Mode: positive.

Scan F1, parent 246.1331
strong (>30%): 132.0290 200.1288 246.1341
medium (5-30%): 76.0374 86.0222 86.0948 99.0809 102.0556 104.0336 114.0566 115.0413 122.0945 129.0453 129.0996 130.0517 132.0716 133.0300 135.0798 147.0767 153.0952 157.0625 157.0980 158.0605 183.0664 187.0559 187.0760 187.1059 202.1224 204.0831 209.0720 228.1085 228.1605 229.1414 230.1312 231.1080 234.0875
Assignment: Ion formula probably C11H20NO5+. tR 2.1 min.
Peak assignments: 86.0222 = C3H4NO2+; 86.0948 = C5H12N+; 99.0809 = C6H11O+; 102.0556 = C4H8NO2+; 104.0336 = C3H6NO3+; 114.0566 = C5H8NO2+; 130.0517 = C5H8NO3+; 132.0290 = C4H6NO4+; 135.0798 = C9H11O+; 158.0605 = C10H8NO+ (CH12O4 lost); 183.0664 = C9H11O4+ (C2H9NO lost); 200.1288 = C10H18NO3+ (CH2O2 lost); 246.1341 = C11H20NO5+ precursor

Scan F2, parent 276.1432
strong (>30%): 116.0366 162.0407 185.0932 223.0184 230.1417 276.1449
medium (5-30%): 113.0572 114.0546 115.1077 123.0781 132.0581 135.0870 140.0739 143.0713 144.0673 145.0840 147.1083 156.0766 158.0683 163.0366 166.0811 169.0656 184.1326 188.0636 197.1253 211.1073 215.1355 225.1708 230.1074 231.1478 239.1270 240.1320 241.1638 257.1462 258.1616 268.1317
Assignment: Ion formula probably C12H22NO6+. This scan alone may not settle the call. Some main peaks are unassigned, so the spectrum may be mixed. tR 2.1 min.

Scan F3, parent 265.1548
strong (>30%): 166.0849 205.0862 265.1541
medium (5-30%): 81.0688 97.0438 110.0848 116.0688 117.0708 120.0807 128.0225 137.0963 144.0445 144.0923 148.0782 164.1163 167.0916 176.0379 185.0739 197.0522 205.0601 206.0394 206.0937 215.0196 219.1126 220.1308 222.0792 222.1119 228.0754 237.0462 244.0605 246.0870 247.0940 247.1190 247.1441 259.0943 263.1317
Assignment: Ion formula probably C14H21N2O3+. This scan alone may not settle the call. tR 2.1 min.
Peak assignments: 81.0688 = C6H9+; 116.0688 = C5H10NO2+; 117.0708 = C9H9+; 120.0807 = C8H10N+; 137.0963 = C9H13O+; 144.0445 = C9H6NO+; 166.0849 = C9H12NO2+ (C5H9NO lost); 205.0862 = C12H13O3+ (C2H8N2 lost); 219.1126 = C12H15N2O2+ (C2H6O lost); 220.1308 = C13H18NO2+ (CH3NO lost); 222.1119 = C12H16NO3+ (C2H5N lost); 247.1441 = C14H19N2O2+ (H2O lost); 265.1541 = C14H21N2O3+ precursor

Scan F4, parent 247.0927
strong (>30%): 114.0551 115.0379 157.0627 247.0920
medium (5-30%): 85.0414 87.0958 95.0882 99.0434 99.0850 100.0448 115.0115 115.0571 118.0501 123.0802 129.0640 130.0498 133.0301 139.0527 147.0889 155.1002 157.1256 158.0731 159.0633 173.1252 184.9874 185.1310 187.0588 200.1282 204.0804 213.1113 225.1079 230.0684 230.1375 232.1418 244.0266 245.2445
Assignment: Tentative formulas, best first: C9H15N2O6+ (54% of fragment height). Top candidate: [M+H]+ of C9H14N2O6. Assuming C9H15N2O6+: main product ions: 230.0684 C9H12NO6+, 187.0588 C8H11O5+, 157.0627 C6H9N2O3+, 133.0301 C8H5O2+, 130.0498 C5H8NO3+, 129.0640 C5H9N2O2+, 123.0802 C8H11O+, 118.0501 C4H8NO3+, 115.0379 C5H7O3+, 114.0551 C5H8NO2+, 99.0434 C5H7O2+, 85.0414 C3H5N2O+. Precursor loses NH3 to 230.0684, C5H7NO3 to 118.0501, C6H10O5 to 85.0414. tR 2.2 min.

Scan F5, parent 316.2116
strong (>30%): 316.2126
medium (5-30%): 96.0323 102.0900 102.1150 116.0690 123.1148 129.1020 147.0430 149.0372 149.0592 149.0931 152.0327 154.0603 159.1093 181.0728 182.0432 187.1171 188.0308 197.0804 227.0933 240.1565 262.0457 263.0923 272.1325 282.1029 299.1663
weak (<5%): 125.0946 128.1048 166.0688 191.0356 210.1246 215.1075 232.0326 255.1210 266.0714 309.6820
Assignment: Ion formula C16H30NO5+; adduct and structure open. This scan alone may not settle the call. tR 2.2 min.

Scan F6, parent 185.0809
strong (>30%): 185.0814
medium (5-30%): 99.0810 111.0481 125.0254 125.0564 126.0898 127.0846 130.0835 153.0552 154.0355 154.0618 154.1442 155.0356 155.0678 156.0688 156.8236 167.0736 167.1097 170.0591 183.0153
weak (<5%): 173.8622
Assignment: Ion C9H13O4+, likely [M+H]+ of C9H12O4; structure open. tR 2.2 min.

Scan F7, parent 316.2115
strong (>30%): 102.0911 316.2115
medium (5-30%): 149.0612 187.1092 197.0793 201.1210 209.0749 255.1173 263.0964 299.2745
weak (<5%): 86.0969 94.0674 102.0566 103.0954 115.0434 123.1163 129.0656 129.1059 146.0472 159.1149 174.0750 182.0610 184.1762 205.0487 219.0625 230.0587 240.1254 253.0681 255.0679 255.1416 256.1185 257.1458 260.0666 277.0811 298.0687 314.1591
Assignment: Ion formula probably C16H30NO5+. This scan alone may not settle the call. tR 2.2 min.

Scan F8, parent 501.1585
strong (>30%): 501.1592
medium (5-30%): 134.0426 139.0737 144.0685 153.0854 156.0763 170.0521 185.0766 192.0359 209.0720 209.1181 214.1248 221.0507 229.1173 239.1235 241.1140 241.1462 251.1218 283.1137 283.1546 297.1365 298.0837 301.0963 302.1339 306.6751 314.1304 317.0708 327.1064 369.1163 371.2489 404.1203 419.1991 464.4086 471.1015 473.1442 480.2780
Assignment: Ion formula probably C20H30NaO13+. Another ion of the same compound would help confirm this. tR 2.2 min.

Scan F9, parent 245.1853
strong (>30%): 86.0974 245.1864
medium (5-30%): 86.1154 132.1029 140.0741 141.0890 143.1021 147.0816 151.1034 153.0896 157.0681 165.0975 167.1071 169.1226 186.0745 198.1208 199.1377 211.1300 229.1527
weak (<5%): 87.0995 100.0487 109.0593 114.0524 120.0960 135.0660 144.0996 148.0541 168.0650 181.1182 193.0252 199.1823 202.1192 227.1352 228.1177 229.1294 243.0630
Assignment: Ion formula C12H25N2O3+; adduct and structure open. This scan alone may not settle the call. tR 2.2 min.

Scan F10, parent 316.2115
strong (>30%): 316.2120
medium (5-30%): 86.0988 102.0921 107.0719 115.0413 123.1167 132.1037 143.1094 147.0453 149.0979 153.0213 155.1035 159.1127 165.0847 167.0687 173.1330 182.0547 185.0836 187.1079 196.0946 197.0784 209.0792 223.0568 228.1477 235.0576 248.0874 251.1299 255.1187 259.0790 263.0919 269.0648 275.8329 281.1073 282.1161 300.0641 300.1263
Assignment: Ion formula probably C16H30NO5+. This scan alone may not settle the call. tR 2.2 min.

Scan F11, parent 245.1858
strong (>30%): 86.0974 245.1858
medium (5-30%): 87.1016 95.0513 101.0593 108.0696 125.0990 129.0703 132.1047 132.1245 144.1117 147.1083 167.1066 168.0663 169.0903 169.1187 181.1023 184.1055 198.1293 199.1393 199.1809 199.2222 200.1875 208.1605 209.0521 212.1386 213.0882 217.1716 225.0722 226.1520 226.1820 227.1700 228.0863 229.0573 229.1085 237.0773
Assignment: Ion formula probably C12H25N2O3+. tR 2.3 min.

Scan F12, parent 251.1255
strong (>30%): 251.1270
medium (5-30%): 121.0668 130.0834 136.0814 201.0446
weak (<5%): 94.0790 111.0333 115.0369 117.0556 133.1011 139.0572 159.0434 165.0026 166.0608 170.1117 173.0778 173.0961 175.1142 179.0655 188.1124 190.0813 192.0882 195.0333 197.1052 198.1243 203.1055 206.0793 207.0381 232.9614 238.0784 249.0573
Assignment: Ion formula probably C12H20NaO4+. This scan alone may not settle the call. tR 2.3 min.

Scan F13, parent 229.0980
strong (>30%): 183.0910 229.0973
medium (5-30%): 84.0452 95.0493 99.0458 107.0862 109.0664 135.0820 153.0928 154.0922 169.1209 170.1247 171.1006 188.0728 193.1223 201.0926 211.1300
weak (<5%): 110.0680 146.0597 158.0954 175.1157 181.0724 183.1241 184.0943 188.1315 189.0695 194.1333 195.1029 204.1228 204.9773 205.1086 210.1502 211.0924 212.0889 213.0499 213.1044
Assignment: Tentative formulas, best first: C13H13N2O2+ (59% of fragment height). Assuming C13H13N2O2+: peaks explained: 188.0728 C11H10NO2+, 183.0910 C12H11N2+, 158.0954 C11H12N+, 146.0597 C9H8NO+, 135.0820 C9H11O+, 109.0664 C7H9O+, 99.0458 C5H7O2+, 95.0493 C6H7O+, 84.0452 C4H6NO+. Precursor loses CH2O2 to 183.0910. tR 2.3 min.

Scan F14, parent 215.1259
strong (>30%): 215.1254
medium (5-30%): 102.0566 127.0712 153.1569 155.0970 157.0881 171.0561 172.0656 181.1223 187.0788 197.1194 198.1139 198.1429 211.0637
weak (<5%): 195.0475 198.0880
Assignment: Ion formula probably C11H19O4+. This scan alone may not settle the call. tR 2.4 min.

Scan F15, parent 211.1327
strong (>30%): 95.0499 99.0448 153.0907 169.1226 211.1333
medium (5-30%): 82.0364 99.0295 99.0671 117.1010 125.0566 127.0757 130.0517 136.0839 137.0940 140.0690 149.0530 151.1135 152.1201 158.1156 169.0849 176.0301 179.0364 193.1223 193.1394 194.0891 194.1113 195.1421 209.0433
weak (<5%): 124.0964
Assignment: Ion formula probably C12H19O3+. tR 2.4 min.
Peak assignments: 95.0499 = C6H7O+; 99.0448 = C5H7O2+; 127.0757 = C7H11O2+ (C5H8O lost); 151.1135 = C10H15O+ (C2H4O2 lost); 153.0907 = C9H13O2+ (C3H6O lost); 169.0849 = C9H13O3+ (C3H6 lost); 169.1226 = C10H17O2+ (C2H2O lost); 193.1223 = C12H17O2+ (H2O lost); 211.1333 = C12H19O3+ precursor

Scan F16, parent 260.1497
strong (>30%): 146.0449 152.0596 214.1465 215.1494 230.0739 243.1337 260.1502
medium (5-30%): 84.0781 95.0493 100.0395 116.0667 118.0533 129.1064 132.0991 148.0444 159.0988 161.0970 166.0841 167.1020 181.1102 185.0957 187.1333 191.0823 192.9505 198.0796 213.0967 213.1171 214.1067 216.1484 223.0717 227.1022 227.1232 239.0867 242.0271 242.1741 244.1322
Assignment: Ion formula probably C12H22NO5+. This scan alone may not settle the call. Some main peaks are unassigned, so the spectrum may be mixed. tR 2.4 min.

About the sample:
Organism: Homo sapiens
Mass spectrometer: maXis
Material: skin swab, upper back
Clinical group: healthy
Method: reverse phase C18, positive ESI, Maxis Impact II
Time: Week 8
Project: Lululemon clothes study
